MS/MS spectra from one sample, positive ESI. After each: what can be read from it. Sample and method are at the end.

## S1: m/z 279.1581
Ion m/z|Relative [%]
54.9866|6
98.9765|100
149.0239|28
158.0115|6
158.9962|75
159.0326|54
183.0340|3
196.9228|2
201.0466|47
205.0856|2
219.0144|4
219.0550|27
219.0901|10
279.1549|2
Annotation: Likely calcium adduct ion: CaC10H27N2O4+. Observed at 468 s.

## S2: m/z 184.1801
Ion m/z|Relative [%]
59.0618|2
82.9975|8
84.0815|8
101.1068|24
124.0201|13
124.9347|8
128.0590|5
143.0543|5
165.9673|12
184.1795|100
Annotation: Best ion formula, uncertain: C10H22N3+. Observed at 470 s.

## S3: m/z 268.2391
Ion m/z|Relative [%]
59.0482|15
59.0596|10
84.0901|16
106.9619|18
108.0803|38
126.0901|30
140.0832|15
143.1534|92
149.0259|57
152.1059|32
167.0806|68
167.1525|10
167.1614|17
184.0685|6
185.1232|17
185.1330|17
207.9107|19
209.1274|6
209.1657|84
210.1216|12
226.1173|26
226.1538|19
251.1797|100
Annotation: Precursor loses C3H9N to 209.1657. Small ions: 143.1534 C8H19N2+, 59.0596 C2H7N2+, 59.0482 C3H7O+. Observed at 471 s.

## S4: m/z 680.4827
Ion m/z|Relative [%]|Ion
439.1917|4|
495.2526|4|
495.2722|12|
551.3276|24|C34H48O4P+ loss of C8H19N
565.5086|4|
607.3886|38|C38H56O4P+ loss of C4H11N
663.4537|100|C42H64O4P+ loss of NH3
680.4793|10|precursor
Annotation: [M+NH4]+ of C42H63O4P, probably Tris(2,4-di-tert-butylphenyl)phosphate, CC(C)(C)c1ccc(OP(=O)(Oc2ccc(C(C)(C)C)cc2C(C)(C)C)Oc2ccc(C(C)(C)C)cc2C(C)(C)C)c(C(C)(C)C)c1. Class: Organic phosphoric acids and derivatives. Observed at 480 s.
Possible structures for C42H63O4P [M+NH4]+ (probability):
Tris(2,4-di-tert-butylphenyl)phosphate, CC(C)(C)c1ccc(OP(=O)(Oc2ccc(C(C)(C)C)cc2C(C)(C)C)Oc2ccc(C(C)(C)C)cc2C(C)(C)C)c(C(C)(C)C)c1 0.73
tris(3,5-ditert-butylphenyl) phosphate, CC(C)(C)c1cc(OP(=O)(Oc2cc(C(C)(C)C)cc(C(C)(C)C)c2)Oc2cc(C(C)(C)C)cc(C(C)(C)C)c2)cc(C(C)(C)C)c1 0.04
none of these 0.23

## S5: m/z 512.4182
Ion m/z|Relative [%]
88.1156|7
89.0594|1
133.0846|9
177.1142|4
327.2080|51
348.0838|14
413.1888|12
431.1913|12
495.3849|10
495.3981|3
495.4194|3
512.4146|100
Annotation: Ranked ion formulas (unconfirmed): C28H60NNaO3P+ (51% of fragment height). Observed at 485 s.

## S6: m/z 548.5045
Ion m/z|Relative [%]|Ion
107.0496|21|C7H7O+
149.0594|42|C9H9O2+
163.1115|7|C11H15O+
167.0701|21|C9H11O3+
205.1226|4|
219.1741|4|C15H23O+
419.3520|92|C27H47O3+ loss of C8H19N
475.4147|100|C31H55O3+ loss of C4H11N
531.4772|14|C35H63O3+ loss of NH3
548.5038|74|precursor
Annotation: [M+NH4]+ of C35H62O3; probably Irganox 1076, CCCCCCCCCCCCCCCCCCOC(=O)CCc1cc(C(C)(C)C)c(O)c(C(C)(C)C)c1 or a near isomer. Class: Fatty Acyls. Observed at 487 s.
Possible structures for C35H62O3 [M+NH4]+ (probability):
Irganox 1076, CCCCCCCCCCCCCCCCCCOC(=O)CCc1cc(C(C)(C)C)c(O)c(C(C)(C)C)c1 0.39
octadecyl 3-(2,3-ditert-butyl-4-hydroxyphenyl)propanoate, CCCCCCCCCCCCCCCCCCOC(=O)CCc1ccc(O)c(C(C)(C)C)c1C(C)(C)C 0.03
none of these 0.58

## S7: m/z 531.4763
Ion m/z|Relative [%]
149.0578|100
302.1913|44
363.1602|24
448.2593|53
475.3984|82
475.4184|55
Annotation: Best ion formula, uncertain: C35H63O3+. A better scan would help confirm this. Observed at 490 s.

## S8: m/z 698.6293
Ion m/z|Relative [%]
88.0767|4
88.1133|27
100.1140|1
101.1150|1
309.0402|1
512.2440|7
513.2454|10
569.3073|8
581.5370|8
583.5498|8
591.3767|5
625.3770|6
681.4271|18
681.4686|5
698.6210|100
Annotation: Small ions: 88.1133 C5H14N+, 88.0767 C4H10NO+. Observed at 499 s.

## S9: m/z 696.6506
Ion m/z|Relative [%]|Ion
100.1129|4|C6H14N+
511.2422|2|
579.5343|10|C37H71O4+ loss of C6H15NO
580.5421|3|
581.5412|100|
679.4279|3|
696.6494|12|precursor
Annotation: Best ion formula, uncertain: C43H86NO5+. Class: Glycerolipids. Observed at 502 s.

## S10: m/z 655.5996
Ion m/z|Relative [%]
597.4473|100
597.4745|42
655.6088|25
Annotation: Ion formula C39H79N2O5+; adduct and structure open. This ion alone may not settle the call. Observed at 504 s.

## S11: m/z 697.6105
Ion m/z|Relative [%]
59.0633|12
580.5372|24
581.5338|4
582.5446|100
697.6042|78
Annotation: Reads as inorganic or metal-containing ion. Observed at 526 s.

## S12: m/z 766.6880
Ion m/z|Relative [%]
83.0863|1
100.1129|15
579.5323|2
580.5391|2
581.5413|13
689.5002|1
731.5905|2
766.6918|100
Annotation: Small ions: 100.1129 C6H14N+, 83.0863 C6H11+. Observed at 545 s.

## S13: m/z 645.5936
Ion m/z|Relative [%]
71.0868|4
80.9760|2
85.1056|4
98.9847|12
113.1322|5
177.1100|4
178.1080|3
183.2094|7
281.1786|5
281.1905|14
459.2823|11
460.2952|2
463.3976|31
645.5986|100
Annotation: Best ion formula, uncertain: C39H82O4P+. A better scan would help confirm this. Observed at 546 s.

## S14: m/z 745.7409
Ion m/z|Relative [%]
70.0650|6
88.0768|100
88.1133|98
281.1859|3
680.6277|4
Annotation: Small ions: 88.1133 C5H14N+, 88.0768 C4H10NO+, 70.0650 C4H8N+. Observed at 553 s.

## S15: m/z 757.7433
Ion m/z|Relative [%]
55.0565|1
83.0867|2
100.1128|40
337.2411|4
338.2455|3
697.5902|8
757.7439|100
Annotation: Small ions: 100.1128 C6H14N+, 83.0867 C6H11+. Observed at 553 s.

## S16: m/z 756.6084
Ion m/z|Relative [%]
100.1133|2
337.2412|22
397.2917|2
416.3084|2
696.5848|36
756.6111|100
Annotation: Precursor loses C2H4O2 to 696.5848. Small ions: 100.1133 C6H14N+. Observed at 555 s.

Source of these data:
Run details: material: lipid standards; run type: standard; method: reversed-phase LC-MS, positive mode, QTOF
Project: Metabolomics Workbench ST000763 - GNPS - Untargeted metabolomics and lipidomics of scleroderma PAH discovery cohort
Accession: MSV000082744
